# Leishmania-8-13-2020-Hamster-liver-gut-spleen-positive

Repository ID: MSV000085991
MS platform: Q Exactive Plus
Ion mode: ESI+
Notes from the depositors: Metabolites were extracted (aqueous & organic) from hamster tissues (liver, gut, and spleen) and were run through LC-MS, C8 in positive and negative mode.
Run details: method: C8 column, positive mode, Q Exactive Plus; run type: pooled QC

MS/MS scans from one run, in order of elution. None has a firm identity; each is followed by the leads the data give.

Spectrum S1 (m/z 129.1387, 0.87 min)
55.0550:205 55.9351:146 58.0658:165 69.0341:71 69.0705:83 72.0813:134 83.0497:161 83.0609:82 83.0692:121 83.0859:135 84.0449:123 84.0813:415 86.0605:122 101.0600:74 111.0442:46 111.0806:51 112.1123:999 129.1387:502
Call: Neutral losses: NH3 to 112.1123, C2H7N to 84.0813. C7H17N2+; most likely C7H16N2 as [M+H]+. No structure assigned. This scan alone may not settle the call.

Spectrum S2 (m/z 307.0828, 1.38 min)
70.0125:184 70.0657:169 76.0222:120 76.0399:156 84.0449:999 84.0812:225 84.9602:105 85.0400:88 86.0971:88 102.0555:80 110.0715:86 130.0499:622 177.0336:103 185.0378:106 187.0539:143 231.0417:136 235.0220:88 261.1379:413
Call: Small ions: 84.0812 C5H10N+, 84.0449 C4H6NO+, 70.0657 C4H8N+. No formula scored well. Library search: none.

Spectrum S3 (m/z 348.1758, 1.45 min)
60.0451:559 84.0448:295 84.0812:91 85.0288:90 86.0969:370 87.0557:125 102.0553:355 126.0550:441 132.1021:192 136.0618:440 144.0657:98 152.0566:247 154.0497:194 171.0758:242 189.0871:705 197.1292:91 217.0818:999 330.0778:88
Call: [M+H]+ of C14H25N3O7; a weak lead is Ser-Glu-Ile, CCC(C)C(NC(=O)C(CCC(=O)O)NC(=O)C(N)CO)C(=O)O or something close to it.
Possible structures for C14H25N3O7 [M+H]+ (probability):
Ser-Glu-Ile, CCC(C)C(NC(=O)C(CCC(=O)O)NC(=O)C(N)CO)C(=O)O: 12%
Ser-Glu-Leu, CC(C)CC(NC(=O)C(CCC(=O)O)NC(=O)C(N)CO)C(=O)O: 12%
other: 76%
